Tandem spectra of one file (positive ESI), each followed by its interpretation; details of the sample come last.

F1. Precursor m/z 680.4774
663.4521; 1000 = C42H64O4P+ loss of NH3 / 607.3895; 338 = C38H56O4P+ loss of C4H11N / 551.3296; 245 = C34H48O4P+ loss of C8H19N / 495.2656; 227 = C30H40O4P+ loss of C12H27N / 680.4778; 126 = precursor / 439.2036; 57 = C26H32O4P+
621.0389; 21
ID: [M+NH4]+ of C42H63O4P; probably Tris(2,4-di-tert-butylphenyl)phosphate, CC(C)(C)c1ccc(OP(=O)(Oc2ccc(C(C)(C)C)cc2C(C)(C)C)Oc2ccc(C(C)(C)C)cc2C(C)(C)C)c(C(C)(C)C)c1 or a near isomer. Class: Organic phosphoric acids and derivatives. Retention time: 857 s.
Structure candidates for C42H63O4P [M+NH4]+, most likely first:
Tris(2,4-di-tert-butylphenyl)phosphate, CC(C)(C)c1ccc(OP(=O)(Oc2ccc(C(C)(C)C)cc2C(C)(C)C)Oc2ccc(C(C)(C)C)cc2C(C)(C)C)c(C(C)(C)C)c1, p=0.36
tris(3,5-ditert-butylphenyl) phosphate, CC(C)(C)c1cc(OP(=O)(Oc2cc(C(C)(C)C)cc(C(C)(C)C)c2)Oc2cc(C(C)(C)C)cc(C(C)(C)C)c2)cc(C(C)(C)C)c1, p=0.04
something else, p=0.60

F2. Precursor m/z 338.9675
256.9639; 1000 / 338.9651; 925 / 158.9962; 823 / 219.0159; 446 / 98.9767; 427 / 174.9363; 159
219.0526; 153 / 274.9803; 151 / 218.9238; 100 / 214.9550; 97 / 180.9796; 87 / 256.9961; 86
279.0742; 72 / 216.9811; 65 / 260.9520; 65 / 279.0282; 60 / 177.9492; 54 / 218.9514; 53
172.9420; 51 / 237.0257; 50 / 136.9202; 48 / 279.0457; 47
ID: Likely inorganic or metal-containing ion. Retention time: 1087 s.

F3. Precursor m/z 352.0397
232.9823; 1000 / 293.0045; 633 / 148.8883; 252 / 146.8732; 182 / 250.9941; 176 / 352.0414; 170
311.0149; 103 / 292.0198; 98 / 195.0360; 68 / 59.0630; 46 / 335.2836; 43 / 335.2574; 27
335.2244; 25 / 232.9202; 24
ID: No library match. Ranked ion formulas (unconfirmed): C16H15ClNO4S+ 0.09. Retention time: 783 s.

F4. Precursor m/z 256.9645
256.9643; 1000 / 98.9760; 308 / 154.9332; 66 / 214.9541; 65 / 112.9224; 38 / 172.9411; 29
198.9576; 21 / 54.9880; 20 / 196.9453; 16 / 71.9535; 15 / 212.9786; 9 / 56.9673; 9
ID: Likely inorganic or metal-containing ion. Retention time: 1101 s.

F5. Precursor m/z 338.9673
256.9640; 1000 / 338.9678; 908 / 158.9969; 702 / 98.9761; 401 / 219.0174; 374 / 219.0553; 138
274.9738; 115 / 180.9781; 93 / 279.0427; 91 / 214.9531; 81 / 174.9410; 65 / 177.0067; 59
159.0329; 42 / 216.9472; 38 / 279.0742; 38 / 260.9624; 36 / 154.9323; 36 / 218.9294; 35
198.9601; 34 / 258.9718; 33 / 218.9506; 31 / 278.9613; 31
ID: Likely inorganic or metal-containing ion. Retention time: 1100 s.

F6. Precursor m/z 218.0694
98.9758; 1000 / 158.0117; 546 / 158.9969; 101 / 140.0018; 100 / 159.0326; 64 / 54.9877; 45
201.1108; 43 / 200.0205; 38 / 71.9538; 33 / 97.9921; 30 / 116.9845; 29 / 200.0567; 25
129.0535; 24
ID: Probably not a sample metabolite as such: calcium adduct ion, CaC7H16NO4+. Retention time: 1096 s.

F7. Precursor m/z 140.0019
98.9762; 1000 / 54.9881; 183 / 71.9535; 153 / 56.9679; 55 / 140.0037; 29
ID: Likely inorganic or metal-containing ion. Retention time: 1104 s.

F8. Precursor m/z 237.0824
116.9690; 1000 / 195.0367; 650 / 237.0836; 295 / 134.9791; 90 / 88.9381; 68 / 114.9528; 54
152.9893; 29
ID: Probably not a sample metabolite as such: calcium adduct ion, CaC8H21O3S+. Retention time: 683 s.

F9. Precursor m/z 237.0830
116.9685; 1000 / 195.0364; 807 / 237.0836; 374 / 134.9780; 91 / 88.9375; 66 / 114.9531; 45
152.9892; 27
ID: Probably not a sample metabolite as such: calcium adduct ion, CaC8H21O3S+. Retention time: 538 s.

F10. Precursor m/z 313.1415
149.0227; 1000 = C8H5O3+ loss of C11H16O / 91.0559; 724 / 205.0813; 229 / 313.1413; 188 = precursor / 267.0863; 75 / 269.0400; 57
239.0693; 53 / 205.0961; 49 / 121.0271; 38 / 105.0264; 35 / 149.0477; 21
ID: Ion formula probably C19H21O4+. A better scan would help confirm this. Retention time: 533 s.
Structure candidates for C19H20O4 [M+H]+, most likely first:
Benzyl butyl phthalate, CCCCOC(=O)c1ccccc1C(=O)OCc1ccccc1, p=0.40
something else, p=0.60

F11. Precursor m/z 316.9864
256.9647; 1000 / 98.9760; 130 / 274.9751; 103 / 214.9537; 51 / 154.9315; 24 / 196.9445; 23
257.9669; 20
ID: Likely inorganic or metal-containing ion. Retention time: 1108 s.

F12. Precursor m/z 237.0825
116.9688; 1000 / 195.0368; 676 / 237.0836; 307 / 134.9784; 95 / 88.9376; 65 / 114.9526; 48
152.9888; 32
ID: Probably not a sample metabolite as such: calcium adduct ion, CaC8H21O3S+. Retention time: 694 s.

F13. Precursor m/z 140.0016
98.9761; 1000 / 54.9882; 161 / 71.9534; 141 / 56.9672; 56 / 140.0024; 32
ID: Likely inorganic or metal-containing ion. Retention time: 1084 s.

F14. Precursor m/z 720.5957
369.3504; 1000 = C27H45+ / 579.5309; 392 / 685.6115; 202 / 605.5428; 115 = C38H71NO4+• / 423.3802; 96 / 685.6302; 85
337.2714; 81 / 184.0755; 79 = C12H10NO+ / 335.2175; 72 / 447.3497; 71 = C28H47O4+ / 703.5806; 67 / 703.5607; 59
652.6727; 48 / 423.4117; 46 / 703.6077; 40 / 100.1138; 37 / 247.2404; 35 / 339.2947; 34
195.0375; 31 / 421.3743; 31 / 183.1312; 30 / 317.2039; 30
ID: [M+NH4]+ of C47H74O4; best candidate, uncertain: CCCCCC(O)C=CC1C(=O)C=CC1CC=CCCCC(=O)OC1CCC2(C)C(=CCC3C2CCC2(C)C(C(C)CCCC(C)C)CCC32)C1. Retention time: 549 s.
Structure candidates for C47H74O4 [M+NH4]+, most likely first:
CCCCCC(O)C=CC1C(=O)C=CC1CC=CCCCC(=O)OC1CCC2(C)C(=CCC3C2CCC2(C)C(C(C)CCCC(C)C)CCC32)C1, p=0.51
something else, p=0.49

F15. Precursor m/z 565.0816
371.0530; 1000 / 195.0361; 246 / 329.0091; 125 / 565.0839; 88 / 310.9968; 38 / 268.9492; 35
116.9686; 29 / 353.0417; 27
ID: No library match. Ranked ion formulas (unconfirmed): C16H27N2O16P2+ 0.24; C27H22N2O8PS+ 0.13. Retention time: 679 s.

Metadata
Source: Homo sapiens
Sample metadata: method: QTOF positive mode; treatment: electroconvulsive therapy; clinical group: treatment-resistant depression; material: blood plasma; time: baseline before first ECT
Dataset: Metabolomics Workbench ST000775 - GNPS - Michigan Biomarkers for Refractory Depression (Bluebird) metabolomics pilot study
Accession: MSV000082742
